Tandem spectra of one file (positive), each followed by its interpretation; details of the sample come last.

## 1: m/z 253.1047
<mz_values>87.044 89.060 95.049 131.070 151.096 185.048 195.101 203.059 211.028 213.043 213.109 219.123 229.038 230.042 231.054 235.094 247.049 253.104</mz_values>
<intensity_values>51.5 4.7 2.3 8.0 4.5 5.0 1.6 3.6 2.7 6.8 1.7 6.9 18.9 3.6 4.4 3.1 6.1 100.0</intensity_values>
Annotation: Ion C11H18NaO5+, likely [M+Na]+ of C11H18O5; structure open. A better scan would help confirm this. RT 1.3 min.
Fragment ions: 253.104 C11H18NaO5+ (precursor) | 235.094 C11H16NaO4+ (loss of H2O) | 151.096 C6H15O4+ (loss of C5H3NaO) | 131.070 C6H11O3+ (loss of C5H7NaO2) | 95.049 C6H7O+ (loss of C5H11NaO4) | 89.060 C4H9O2+ (loss of C7H9NaO3) | 87.044 C4H7O2+ (loss of C7H11NaO3)

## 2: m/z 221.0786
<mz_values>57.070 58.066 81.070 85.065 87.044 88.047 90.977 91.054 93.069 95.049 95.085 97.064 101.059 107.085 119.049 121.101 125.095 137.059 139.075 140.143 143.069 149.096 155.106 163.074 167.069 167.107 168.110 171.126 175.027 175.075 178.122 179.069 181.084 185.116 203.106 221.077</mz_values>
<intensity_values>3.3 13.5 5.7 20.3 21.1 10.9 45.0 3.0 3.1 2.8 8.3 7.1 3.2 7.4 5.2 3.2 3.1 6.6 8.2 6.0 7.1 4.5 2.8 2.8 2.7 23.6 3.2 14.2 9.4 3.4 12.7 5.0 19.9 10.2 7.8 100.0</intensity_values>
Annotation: Best ion formula, uncertain: C10H14NaO4+. A better scan would help confirm this. RT 1.3 min.

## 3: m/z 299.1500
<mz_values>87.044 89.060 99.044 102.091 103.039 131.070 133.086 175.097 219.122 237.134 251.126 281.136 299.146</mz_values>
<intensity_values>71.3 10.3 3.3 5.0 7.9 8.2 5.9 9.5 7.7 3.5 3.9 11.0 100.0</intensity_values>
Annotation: Formula candidates: C15H23O6+ 0.70; C16H19N4O2+ 0.30. Top candidate: [M+H]+ of C15H22O6. Assuming C15H23O6+: main product ions: 219.122 C10H19O5+, 175.097 C8H15O4+, 133.086 C6H13O3+, 131.070 C6H11O3+, 103.039 C4H7O3+, 99.044 C5H7O2+, 89.060 C4H9O2+, 87.044 C4H7O2+. RT 1.3 min.

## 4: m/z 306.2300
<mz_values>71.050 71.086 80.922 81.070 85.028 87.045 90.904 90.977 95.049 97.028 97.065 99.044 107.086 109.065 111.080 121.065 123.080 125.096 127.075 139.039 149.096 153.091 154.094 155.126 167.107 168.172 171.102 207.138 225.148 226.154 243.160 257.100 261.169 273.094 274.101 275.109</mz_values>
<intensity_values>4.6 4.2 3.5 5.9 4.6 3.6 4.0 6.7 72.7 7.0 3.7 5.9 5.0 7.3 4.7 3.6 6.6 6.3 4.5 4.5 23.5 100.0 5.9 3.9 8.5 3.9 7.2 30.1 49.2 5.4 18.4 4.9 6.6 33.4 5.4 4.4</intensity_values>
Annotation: By mass alone: 81.070 C6H9+. RT 1.4 min.

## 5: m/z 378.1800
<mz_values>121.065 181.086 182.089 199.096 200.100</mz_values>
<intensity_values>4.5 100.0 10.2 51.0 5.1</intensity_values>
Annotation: No confident match or formula. RT 1.4 min.

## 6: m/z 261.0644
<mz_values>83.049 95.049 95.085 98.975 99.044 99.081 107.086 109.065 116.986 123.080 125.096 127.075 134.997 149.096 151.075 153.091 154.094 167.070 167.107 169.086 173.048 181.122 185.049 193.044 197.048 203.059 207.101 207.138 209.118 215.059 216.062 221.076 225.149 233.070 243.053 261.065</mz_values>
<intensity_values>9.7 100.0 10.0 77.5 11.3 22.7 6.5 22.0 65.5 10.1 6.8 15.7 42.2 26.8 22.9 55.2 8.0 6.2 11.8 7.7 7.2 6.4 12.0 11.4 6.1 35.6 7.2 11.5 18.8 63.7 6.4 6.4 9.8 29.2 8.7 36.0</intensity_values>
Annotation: Likely calcium adduct ion: CaC9H17O6+. RT 1.4 min.

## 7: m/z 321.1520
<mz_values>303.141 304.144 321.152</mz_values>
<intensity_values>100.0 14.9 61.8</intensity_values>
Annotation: Formula candidates: C18H25O3S+ 0.81. Top candidate: [M+H]+ of C18H24O3S. Precursor loses H2O to 303.141. RT 1.4 min.

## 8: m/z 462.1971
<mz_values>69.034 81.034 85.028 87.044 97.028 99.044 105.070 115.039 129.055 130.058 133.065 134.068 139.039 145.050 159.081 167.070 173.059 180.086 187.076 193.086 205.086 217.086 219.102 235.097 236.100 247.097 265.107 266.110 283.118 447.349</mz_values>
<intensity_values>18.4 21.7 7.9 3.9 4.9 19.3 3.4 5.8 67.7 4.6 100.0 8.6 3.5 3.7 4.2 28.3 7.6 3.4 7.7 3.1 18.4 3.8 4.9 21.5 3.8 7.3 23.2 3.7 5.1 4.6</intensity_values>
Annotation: Ion C20H32NO11+, likely [M+NH4]+ of C20H28O11; structure open. RT 1.4 min.
Fragment ions: 283.118 C14H19O6+ (loss of C6H13NO5) | 265.107 C14H17O5+ (loss of C6H15NO6) | 247.097 C14H15O4+ | 235.097 C13H15O4+ | 219.102 C13H15O3+ | 205.086 C12H13O3+ | 187.076 C12H11O2+ | 173.059 C11H9O2+ | 167.070 C9H11O3+ | 159.081 C11H11O+ | 133.065 C9H9O+ | 129.055 C6H9O3+ | 115.039 C5H7O3+ | 99.044 C5H7O2+ | 97.028 C5H5O2+ | 85.028 C4H5O2+ | 81.034 C5H5O+ | 69.034 C4H5O+

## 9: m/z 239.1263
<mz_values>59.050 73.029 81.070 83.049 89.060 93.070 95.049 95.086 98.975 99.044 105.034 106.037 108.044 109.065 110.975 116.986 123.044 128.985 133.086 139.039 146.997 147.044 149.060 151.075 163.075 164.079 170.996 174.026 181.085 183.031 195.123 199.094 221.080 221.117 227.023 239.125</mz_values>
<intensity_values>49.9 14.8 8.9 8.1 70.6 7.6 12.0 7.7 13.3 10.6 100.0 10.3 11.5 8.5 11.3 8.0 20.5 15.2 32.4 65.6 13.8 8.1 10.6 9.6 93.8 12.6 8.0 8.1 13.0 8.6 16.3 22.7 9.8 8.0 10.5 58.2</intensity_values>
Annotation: Formula candidates: C13H19O4+ 0.42. By mass alone: 95.086 C7H11+, 93.070 C7H9+, 89.060 C4H9O2+, 81.070 C6H9+, 73.029 C3H5O2+, 59.050 C3H7O+. Commonly read as 89.060 (polyethylene glycol unit), though other structures fit. RT 1.4 min.

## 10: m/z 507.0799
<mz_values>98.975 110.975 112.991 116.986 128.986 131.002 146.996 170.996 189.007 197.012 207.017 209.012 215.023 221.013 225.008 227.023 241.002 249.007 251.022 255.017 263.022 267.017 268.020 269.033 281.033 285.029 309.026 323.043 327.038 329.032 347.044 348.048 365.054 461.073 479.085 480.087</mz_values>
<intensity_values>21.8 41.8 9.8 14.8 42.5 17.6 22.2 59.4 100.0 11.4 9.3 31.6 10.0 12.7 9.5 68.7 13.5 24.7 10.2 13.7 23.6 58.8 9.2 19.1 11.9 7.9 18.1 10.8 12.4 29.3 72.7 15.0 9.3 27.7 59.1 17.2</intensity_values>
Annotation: Likely metal adduct ion. RT 1.4 min.

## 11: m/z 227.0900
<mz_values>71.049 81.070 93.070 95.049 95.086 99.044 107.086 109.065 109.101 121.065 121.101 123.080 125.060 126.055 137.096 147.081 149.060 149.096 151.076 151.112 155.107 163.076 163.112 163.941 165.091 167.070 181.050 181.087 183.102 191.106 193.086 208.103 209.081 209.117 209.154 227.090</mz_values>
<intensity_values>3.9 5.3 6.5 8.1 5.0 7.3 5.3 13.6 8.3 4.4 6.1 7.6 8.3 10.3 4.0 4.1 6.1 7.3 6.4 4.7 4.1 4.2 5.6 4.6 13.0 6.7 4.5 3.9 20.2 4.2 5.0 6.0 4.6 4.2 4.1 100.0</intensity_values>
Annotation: Formula candidates: C11H15O5+ 0.81. Top candidate: [M+H]+ of C11H14O5. Assuming C11H15O5+: fragment formulas: 209.081 C11H13O4+, 183.102 C10H15O3+, 181.087 C10H13O3+, 181.050 C9H9O4+, 167.070 C9H11O3+, 165.091 C10H13O2+, 163.076 C10H11O2+, 155.107 C9H15O2+, 151.076 C9H11O2+, 149.096 C10H13O+, 149.060 C9H9O2+, 147.081 C10H11O+, 137.096 C9H13O+, 125.060 C7H9O2+, 123.080 C8H11O+, 121.065 C8H9O+, 109.101 C8H13+, 109.065 C7H9O+, 107.086 C8H11+, 99.044 C5H7O2+, 95.086 C7H11+, 95.049 C6H7O+, 93.070 C7H9+, 81.070 C6H9+, 71.049 C4H7O+. Precursor loses C2H4O2 to 167.070. RT 1.4 min.

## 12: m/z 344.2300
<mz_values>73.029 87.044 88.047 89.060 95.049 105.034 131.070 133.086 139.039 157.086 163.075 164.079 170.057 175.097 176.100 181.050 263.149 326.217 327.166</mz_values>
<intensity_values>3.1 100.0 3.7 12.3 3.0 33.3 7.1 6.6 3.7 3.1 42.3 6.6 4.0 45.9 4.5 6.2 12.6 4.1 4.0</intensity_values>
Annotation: Likely heptaethylene glycol, OCCOCCOCCOCCOCCOCCOCCO (C14H30O8, [M+NH4]+). RT 1.4 min.
Candidates for C14H30O8 [M+NH4]+, with the chance of each: 0.76 heptaethylene glycol, OCCOCCOCCOCCOCCOCCOCCO | 0.24 not listed
Fragment ions: 326.217 C14H32NO7+ (loss of H2O) | 263.149 C12H23O6+ (loss of C2H11NO2) | 175.097 C8H15O4+ (loss of C6H19NO4) | 163.075 C10H11O2+ (loss of C4H23NO6) | 133.086 C6H13O3+ | 131.070 C6H11O3+ | 105.034 C7H5O+ | 89.060 C4H9O2+ | 87.044 C4H7O2+

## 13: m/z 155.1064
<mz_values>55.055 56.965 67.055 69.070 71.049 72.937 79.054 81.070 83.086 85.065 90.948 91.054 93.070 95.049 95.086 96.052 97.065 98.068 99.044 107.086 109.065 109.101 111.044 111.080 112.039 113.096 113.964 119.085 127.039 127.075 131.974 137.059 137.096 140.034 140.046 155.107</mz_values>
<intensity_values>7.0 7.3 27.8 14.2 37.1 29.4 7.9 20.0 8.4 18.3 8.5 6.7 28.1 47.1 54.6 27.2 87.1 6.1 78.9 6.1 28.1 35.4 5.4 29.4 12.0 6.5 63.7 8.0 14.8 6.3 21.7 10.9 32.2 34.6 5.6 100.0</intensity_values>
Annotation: Ion C9H15O2+, likely [M+H]+ of C9H14O2; structure open. RT 1.5 min.
Fragment ions: 155.107 C9H15O2+ (precursor) | 137.096 C9H13O+ (loss of H2O) | 127.075 C7H11O2+ (loss of C2H4) | 119.085 C9H11+ (loss of 2 H2O) | 113.096 C7H13O+ (loss of C2H2O) | 111.080 C7H11O+ (loss of C2H4O) | 111.044 C6H7O2+ (loss of C3H8) | 109.101 C8H13+ (loss of CH2O2) | 109.065 C7H9O+ (loss of C2H6O) | 107.086 C8H11+ (loss of CH4O2) | 99.044 C5H7O2+ (loss of C4H8) | 97.065 C6H9O+ (loss of C3H6O) | 95.086 C7H11+ (loss of C2H4O2) | 95.049 C6H7O+ (loss of C3H8O) | 93.070 C7H9+ (loss of C2H6O2) | 91.054 C7H7+ (loss of C2H8O2) | 85.065 C5H9O+ (loss of C4H6O) | 83.086 C6H11+ (loss of C3H4O2) | 81.070 C6H9+ (loss of C3H6O2) | 79.054 C6H7+ (loss of C3H8O2) | 71.049 C4H7O+ (loss of C5H8O) | 69.070 C5H9+ (loss of C4H6O2) | 67.055 C5H7+ (loss of C4H8O2) | 55.055 C4H7+ (loss of C5H8O2)

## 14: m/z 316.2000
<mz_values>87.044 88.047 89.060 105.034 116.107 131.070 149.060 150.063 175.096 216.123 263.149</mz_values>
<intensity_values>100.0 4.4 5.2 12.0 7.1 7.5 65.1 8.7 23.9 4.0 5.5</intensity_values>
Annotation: By mass alone: 89.060 C4H9O2+, 87.044 C4H7O2+. RT 1.5 min.

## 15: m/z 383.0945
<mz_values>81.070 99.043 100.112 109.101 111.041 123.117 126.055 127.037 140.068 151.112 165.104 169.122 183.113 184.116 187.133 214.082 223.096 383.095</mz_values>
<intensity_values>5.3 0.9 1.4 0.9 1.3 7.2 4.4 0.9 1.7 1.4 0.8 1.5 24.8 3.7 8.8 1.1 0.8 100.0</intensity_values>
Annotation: The ion is C15H20NaO10+. A better scan would help confirm this. RT 1.5 min.

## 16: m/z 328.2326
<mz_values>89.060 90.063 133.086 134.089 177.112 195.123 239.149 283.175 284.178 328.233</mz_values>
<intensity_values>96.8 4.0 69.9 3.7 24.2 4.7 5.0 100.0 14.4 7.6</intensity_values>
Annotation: Tentatively CCOCCOCCOCCOCCOCCOCCO (C14H30O7, [M+NH4]+). Likely class: Organooxygen compounds. RT 1.5 min.
Candidates for C14H30O7 [M+NH4]+, with the chance of each: 0.63 CCOCCOCCOCCOCCOCCOCCO | 0.37 not listed
Fragment ions: 328.233 C14H34NO7+ (precursor) | 283.175 C12H27O7+ (loss of C2H7N) | 239.149 C10H23O6+ (loss of C4H11NO) | 195.123 C8H19O5+ (loss of C6H15NO2) | 177.112 C8H17O4+ (loss of C6H17NO3) | 133.086 C6H13O3+ (loss of C8H21NO4) | 89.060 C4H9O2+

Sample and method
Species: Homo sapiens
Instrument: Q Exactive
Material: arm skin swab
Extract: ethanol-water (9:1)
Time: day 6
Method: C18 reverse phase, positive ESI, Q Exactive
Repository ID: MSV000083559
